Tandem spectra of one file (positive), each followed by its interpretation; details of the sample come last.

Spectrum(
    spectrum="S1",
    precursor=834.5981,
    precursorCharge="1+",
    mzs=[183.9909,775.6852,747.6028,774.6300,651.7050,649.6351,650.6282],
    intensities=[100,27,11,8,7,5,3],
    ann=["C7H5O4P+•","","C46H84O5P+ (loss of C2HNO3)","","","",""]
)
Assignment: Tentative composition C48H85NO8P+. This scan alone may not settle the call. tR 54.9 min.

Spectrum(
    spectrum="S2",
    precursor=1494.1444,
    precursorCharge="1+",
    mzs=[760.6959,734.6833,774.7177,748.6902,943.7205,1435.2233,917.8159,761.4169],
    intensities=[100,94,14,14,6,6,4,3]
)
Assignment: Tentative composition C80H164N2NaO16P2+. This ion alone may not settle the call. Much of the strong signal is not assigned to this ion. tR 55.1 min.

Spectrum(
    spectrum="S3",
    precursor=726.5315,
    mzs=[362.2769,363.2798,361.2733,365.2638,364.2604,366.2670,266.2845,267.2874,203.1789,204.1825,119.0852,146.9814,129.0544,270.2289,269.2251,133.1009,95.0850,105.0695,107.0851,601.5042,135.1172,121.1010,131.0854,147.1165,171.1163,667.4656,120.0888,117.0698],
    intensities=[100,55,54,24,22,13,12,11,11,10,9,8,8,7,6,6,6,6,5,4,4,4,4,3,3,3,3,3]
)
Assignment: Tentative composition C41H75NO7P+. The selected precursor is its M+2 isotope peak. tR 55.3 min.

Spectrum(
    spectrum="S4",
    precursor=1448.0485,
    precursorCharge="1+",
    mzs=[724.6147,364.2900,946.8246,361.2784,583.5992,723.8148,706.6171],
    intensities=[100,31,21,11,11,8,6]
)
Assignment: Tentative composition C82H149N2O14P2+. This ion alone may not settle the call. Much of the strong signal is not assigned to this ion. tR 55.3 min.

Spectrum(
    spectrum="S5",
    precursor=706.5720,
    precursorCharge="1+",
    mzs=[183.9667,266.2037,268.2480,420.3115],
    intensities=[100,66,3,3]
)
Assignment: Tentative composition C39H81NO7P+. This scan alone may not settle the call. Much of the strong signal is not assigned to this ion. tR 55.5 min.

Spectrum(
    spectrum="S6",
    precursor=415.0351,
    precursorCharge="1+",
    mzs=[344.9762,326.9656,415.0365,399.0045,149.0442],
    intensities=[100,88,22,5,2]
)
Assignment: Reads as inorganic or metal-containing ion. tR 55.5 min.

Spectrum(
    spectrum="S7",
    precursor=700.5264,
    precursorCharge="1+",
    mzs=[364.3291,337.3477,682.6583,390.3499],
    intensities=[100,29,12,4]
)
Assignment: Tentative composition C39H75NO7P+. This scan alone may not settle the call. Much of the strong signal is not assigned to this ion. tR 55.6 min.

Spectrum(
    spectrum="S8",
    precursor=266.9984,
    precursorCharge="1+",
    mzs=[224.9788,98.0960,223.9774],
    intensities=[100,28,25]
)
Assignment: Reads as inorganic or metal-containing ion. This scan alone may not settle the call. tR 55.6 min.

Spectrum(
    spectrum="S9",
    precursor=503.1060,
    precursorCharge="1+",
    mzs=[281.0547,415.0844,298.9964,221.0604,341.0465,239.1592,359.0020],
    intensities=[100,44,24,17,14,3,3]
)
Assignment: Reads as siloxane background ion. This scan alone may not settle the call. tR 55.6 min.

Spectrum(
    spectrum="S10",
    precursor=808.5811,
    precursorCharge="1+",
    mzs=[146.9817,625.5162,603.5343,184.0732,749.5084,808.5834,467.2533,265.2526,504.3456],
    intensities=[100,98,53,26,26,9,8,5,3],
    ann=["C2H5NaO4P+","","C39H71O4+","","C41H75NaO8P+ (loss of C3H9N)","precursor","C23H41NaO6P+","C18H33O+",""]
)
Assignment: Tentatively the lipid PC 36:2 (C44H84NO8P, [M+Na]+). This scan alone may not settle the call. tR 55.8 min.

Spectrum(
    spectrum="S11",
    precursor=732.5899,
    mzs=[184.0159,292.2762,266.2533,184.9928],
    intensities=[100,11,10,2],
    ann=["C7H7NO3P+","","",""]
)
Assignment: Tentative composition C41H83NO7P+. This scan alone may not settle the call. tR 55.9 min.

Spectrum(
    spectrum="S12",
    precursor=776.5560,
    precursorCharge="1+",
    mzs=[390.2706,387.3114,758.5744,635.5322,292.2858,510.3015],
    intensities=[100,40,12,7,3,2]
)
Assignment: Tentative composition C45H79NO7P+. This scan alone may not settle the call. tR 55.9 min.

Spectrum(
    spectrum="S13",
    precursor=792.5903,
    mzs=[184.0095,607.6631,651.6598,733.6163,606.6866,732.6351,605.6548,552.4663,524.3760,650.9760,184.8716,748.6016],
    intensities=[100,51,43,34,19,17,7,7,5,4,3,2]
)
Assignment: Tentative composition C46H83NO7P+. This scan alone may not settle the call. Much of the strong signal is not assigned to this ion. tR 55.9 min.

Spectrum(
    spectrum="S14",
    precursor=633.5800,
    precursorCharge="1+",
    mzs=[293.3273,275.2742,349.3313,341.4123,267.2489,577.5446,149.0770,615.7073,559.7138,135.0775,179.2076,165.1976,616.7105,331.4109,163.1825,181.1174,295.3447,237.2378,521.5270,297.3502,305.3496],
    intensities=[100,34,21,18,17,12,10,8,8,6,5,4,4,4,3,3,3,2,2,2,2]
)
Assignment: Tentative composition C41H77O4+. Much of the strong signal is not assigned to this ion. tR 56.0 min.

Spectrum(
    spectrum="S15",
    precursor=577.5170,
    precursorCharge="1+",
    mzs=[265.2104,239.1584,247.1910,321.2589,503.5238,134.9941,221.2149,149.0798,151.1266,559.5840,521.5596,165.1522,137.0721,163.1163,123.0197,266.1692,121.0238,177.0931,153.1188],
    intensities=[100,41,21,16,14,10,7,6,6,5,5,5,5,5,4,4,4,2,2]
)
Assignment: Tentative composition C37H69O4+. This scan alone may not settle the call. Much of the strong signal is not assigned to this ion. tR 56.0 min.

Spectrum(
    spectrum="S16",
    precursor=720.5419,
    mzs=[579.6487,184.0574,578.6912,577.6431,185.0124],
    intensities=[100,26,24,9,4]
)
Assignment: Tentative composition C39H77NO8P+. The selected precursor is its M+2 isotope peak. tR 56.0 min.

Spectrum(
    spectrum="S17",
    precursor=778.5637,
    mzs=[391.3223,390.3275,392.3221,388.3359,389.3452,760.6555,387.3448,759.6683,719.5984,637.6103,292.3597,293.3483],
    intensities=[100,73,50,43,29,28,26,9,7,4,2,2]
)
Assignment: Tentatively the lipid PE 40:5 (C45H80NO8P, [M+H-H2O]+). The selected precursor is its M+2 isotope peak. tR 56.1 min.

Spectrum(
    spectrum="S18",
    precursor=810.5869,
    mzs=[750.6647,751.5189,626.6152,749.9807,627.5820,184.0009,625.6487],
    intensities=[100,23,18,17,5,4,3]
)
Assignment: Tentative composition C44H84NNaO8P+. The selected precursor is its M+2 isotope peak. tR 56.1 min.

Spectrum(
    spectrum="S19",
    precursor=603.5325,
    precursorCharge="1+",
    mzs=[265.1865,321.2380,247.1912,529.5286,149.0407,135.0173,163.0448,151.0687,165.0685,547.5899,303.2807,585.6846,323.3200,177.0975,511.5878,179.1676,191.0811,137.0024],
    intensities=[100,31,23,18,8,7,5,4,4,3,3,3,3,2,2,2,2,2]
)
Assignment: Ion formula C39H71O4+; adduct and structure open. This scan alone may not settle the call. Much of the strong signal is not assigned to this ion. tR 56.3 min.

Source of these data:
Sample origin: Homo sapiens
Instrument: LTQ Orbitrap Velos
Study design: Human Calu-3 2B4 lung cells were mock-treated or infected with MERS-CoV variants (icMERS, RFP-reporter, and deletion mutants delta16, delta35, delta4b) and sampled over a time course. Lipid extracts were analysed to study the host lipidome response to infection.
Time: 18 hours
Method: lipidomics, positive mode
Material: Calu-3 2B4 cells
Treatment: mock infection
Study: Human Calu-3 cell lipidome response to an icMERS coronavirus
